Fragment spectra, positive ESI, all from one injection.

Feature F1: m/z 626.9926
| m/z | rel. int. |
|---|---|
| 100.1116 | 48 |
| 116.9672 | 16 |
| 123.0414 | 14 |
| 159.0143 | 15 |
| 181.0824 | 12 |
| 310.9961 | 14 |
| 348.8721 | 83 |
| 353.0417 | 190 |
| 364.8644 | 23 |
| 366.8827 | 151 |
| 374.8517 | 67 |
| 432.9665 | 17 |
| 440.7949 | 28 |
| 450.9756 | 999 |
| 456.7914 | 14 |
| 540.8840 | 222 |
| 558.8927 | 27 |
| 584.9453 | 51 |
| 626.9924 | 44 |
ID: Likely inorganic or metal-containing ion. Confidence 0.80. Observed at 5159 s.

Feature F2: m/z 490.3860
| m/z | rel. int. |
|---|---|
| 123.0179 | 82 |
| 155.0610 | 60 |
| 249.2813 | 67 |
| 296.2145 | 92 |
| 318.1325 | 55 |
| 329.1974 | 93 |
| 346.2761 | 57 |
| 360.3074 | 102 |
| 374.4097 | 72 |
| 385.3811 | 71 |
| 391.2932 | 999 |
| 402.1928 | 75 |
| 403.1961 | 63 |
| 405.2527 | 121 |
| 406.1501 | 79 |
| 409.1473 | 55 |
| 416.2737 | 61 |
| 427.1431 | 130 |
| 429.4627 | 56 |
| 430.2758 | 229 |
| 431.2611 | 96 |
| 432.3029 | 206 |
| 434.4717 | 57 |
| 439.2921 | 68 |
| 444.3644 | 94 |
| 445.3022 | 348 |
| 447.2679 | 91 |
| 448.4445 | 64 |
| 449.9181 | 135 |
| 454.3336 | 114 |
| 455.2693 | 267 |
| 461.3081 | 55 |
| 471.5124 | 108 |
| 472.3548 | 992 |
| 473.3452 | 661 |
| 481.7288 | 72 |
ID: Tentative composition C30H52NO4+. Observed at 5170 s.

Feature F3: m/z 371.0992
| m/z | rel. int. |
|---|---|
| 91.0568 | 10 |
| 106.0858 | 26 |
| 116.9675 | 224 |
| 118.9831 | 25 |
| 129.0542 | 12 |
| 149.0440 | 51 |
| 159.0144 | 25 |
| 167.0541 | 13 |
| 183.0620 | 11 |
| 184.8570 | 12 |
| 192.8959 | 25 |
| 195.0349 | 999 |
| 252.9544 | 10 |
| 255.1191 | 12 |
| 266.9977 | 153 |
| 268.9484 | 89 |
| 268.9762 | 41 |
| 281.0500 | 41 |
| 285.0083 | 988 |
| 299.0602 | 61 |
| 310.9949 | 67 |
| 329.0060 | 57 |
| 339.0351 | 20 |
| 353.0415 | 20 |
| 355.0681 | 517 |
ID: Likely siloxane background ion. Confidence 0.95. Observed at 5177 s.

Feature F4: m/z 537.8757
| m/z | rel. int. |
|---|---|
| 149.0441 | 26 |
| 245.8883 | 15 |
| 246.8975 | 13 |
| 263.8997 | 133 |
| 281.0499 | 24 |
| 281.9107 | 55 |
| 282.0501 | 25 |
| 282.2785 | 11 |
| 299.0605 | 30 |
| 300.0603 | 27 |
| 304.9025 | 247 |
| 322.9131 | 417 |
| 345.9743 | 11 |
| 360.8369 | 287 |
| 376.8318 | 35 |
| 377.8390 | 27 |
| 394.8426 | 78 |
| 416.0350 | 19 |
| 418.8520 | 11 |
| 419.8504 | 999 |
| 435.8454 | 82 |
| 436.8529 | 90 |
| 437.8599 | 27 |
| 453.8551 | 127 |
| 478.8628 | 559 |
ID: Likely inorganic or metal-containing ion. Confidence 0.80. Observed at 5209 s.

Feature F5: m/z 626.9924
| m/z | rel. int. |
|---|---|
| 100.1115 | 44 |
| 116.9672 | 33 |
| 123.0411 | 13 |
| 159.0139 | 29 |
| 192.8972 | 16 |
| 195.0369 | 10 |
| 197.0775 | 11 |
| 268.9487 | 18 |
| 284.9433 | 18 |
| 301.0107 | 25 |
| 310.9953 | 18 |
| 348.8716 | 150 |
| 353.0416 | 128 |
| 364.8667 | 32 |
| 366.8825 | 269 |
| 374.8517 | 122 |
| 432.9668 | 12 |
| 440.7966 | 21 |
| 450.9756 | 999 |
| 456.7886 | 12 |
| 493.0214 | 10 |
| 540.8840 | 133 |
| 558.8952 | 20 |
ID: Likely inorganic or metal-containing ion. Confidence 0.80. Observed at 5224 s.

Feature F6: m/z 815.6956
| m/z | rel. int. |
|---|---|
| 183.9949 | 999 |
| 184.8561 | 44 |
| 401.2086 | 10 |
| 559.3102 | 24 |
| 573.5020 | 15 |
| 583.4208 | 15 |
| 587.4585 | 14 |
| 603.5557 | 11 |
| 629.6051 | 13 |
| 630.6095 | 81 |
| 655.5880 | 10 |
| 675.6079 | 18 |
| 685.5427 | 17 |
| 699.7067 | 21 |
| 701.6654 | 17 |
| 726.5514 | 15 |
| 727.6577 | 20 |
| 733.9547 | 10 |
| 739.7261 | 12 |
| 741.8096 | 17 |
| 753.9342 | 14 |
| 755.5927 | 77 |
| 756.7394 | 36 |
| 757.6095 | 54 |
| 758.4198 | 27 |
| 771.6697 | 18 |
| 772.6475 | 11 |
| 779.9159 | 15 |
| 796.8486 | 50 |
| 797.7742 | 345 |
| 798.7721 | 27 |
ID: Tentative composition C47H96N2O6P+. Observed at 5234 s.

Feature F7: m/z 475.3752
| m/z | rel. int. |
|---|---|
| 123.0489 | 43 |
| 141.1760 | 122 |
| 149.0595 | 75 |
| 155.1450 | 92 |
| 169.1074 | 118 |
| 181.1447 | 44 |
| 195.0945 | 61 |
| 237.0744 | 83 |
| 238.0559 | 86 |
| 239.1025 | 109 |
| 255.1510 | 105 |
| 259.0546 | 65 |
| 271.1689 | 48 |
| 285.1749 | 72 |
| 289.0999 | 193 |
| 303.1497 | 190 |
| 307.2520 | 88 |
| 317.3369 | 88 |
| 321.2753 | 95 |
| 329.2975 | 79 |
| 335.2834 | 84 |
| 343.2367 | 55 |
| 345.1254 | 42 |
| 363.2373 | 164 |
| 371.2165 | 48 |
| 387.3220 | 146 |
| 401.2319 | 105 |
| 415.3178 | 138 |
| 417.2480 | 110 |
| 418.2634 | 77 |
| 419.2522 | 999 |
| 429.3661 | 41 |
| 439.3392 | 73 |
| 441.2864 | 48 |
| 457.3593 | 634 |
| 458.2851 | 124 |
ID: Main product ions: 415.3178 C27H43O3+, 149.0595 C9H9O2+. Tentative composition C30H51O4+. Much of the strong signal is not assigned to this ion. Observed at 5243 s.

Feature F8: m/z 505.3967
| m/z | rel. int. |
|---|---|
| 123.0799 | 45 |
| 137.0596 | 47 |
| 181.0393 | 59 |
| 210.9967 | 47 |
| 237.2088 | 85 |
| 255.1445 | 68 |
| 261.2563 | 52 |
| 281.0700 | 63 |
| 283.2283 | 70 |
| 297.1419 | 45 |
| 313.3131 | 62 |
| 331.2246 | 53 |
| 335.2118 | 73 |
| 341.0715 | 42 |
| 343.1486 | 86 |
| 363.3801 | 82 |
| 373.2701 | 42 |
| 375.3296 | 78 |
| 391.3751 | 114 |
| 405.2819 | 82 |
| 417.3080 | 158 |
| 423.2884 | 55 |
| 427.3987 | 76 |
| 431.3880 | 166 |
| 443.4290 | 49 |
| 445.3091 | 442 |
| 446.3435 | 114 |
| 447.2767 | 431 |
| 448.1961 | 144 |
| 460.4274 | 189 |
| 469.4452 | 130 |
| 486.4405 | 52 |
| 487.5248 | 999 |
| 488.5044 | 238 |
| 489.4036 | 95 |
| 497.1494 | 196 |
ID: Tentative composition C30H53N2O4+. A better scan would help confirm this. Much of the strong signal is not assigned to this ion. Observed at 5246 s.

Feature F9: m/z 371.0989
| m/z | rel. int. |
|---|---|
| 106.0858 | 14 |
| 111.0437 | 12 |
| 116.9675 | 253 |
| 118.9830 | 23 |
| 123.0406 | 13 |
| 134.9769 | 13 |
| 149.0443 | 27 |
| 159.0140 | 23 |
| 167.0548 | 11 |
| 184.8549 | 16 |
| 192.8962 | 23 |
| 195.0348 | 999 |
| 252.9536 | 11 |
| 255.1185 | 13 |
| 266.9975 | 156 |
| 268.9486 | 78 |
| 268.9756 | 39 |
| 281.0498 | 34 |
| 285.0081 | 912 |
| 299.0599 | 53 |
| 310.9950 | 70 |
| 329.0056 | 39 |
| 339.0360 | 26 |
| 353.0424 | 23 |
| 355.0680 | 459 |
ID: Likely siloxane background ion. Confidence 0.95. Observed at 5246 s.

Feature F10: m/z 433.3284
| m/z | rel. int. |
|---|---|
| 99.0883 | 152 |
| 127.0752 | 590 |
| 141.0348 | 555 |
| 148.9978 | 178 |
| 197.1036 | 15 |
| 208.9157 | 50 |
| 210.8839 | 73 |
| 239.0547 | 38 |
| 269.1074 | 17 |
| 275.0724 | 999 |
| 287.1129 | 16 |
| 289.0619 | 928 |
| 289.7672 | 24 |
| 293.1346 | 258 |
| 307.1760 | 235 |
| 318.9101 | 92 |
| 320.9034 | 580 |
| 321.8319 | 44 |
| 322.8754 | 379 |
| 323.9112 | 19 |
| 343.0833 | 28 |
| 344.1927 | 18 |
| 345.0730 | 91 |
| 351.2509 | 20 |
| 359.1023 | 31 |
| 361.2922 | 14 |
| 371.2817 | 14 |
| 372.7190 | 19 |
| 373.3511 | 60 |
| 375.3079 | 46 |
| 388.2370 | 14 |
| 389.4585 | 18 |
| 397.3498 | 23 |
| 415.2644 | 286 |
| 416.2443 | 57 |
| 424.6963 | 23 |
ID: Tentative composition C27H45O4+. Much of the strong signal is not assigned to this ion. Observed at 5248 s.

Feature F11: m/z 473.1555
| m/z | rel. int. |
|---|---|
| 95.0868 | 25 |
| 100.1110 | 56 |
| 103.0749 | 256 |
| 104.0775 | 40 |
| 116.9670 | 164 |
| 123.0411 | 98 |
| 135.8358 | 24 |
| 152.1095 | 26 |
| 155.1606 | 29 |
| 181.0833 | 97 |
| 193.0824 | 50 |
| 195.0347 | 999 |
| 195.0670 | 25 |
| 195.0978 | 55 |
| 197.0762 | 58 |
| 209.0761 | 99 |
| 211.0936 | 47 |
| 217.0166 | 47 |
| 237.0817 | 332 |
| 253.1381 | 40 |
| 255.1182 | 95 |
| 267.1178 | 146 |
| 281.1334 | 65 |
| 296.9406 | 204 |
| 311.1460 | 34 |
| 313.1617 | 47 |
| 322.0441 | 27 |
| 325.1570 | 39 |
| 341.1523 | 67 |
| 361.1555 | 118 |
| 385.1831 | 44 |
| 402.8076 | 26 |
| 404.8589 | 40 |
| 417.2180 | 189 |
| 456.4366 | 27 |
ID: Fragments with one fitting formula: 103.0749 C5H11O2+, 100.1110 C6H14N+. Formula: undetermined. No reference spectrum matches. Observed at 5260 s.

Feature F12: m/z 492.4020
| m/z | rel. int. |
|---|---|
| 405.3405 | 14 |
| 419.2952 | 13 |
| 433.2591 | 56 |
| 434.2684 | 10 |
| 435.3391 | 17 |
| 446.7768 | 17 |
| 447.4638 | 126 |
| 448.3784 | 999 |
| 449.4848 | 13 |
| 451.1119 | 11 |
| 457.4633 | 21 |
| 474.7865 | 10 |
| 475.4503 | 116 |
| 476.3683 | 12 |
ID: Tentative composition C30H54NO4+. A better scan would help confirm this. Confidence 0.76. Observed at 5278 s.

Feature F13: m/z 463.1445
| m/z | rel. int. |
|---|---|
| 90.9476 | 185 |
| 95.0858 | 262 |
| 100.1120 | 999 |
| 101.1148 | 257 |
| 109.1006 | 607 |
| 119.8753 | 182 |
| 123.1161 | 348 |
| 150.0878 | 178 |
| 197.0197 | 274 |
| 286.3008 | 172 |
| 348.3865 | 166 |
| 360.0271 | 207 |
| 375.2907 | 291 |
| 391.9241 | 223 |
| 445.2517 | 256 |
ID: Fragments with one fitting formula: 123.1161 C9H15+, 109.1006 C8H13+, 100.1120 C6H14N+, 95.0858 C7H11+. Candidate ion formulas, none certain: C23H24N2NaO7+ 0.29. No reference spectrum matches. Observed at 5285 s.

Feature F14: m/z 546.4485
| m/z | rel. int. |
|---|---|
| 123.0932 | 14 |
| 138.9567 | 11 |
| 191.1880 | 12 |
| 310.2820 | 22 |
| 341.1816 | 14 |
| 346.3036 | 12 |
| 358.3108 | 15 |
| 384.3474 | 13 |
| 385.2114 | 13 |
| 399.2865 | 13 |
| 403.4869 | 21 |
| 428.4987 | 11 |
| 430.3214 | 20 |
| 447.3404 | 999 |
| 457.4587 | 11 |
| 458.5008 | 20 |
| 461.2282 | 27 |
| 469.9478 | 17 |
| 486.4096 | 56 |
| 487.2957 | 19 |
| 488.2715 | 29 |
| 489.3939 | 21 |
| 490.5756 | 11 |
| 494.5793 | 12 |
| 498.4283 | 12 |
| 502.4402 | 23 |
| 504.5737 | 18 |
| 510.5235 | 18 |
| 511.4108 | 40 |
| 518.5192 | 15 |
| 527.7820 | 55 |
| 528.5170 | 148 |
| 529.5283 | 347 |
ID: Tentative composition C34H60NO4+. Much of the strong signal is not assigned to this ion. Observed at 5291 s.

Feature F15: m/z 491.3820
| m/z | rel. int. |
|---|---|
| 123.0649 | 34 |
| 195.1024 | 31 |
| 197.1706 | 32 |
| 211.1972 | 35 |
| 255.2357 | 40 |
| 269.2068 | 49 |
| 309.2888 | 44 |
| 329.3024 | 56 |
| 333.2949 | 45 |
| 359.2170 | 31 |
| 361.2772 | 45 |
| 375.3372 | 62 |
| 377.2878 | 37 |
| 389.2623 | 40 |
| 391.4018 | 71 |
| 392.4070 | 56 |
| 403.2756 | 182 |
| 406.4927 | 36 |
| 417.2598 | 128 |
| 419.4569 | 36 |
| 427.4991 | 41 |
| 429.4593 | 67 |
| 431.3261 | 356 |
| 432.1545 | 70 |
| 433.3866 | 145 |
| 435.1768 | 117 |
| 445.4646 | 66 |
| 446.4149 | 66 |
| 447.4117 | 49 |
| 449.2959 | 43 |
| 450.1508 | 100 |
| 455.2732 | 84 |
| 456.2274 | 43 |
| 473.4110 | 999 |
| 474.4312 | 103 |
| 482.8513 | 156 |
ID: Tentative composition C29H51N2O4+. A better scan would help confirm this. Much of the strong signal is not assigned to this ion. Observed at 5303 s.

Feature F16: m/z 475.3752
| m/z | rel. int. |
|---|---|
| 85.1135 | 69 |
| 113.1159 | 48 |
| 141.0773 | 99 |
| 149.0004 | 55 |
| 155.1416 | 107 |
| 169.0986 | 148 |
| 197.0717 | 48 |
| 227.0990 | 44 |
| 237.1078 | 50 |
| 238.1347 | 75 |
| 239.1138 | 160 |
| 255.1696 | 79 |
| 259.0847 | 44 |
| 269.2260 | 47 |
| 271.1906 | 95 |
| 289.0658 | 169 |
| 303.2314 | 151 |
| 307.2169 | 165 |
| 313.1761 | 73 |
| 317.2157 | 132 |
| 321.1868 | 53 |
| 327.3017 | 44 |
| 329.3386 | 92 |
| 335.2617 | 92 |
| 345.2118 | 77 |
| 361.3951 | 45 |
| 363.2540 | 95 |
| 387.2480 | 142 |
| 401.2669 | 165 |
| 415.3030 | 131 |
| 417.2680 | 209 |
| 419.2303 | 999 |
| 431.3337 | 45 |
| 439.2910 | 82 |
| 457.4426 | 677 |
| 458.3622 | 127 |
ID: Fragments: 329.3386 C21H45O2+, 303.2314 C20H31O2+, 269.2260 C20H29+, 155.1416 C10H19O+. Tentative composition C30H51O4+. Much of the strong signal is not assigned to this ion. Observed at 5310 s.

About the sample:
Species: Mus musculus
Mass spectrometer: LTQ Orbitrap Velos Pro
Preparation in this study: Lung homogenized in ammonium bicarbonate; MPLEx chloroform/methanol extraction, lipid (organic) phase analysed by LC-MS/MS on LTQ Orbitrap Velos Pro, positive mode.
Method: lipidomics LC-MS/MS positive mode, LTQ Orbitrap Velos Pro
Material: lung
Time: 1 days
Dataset: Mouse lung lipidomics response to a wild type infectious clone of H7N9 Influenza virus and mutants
Keywords: omics, lipidomics, H7N9
Repository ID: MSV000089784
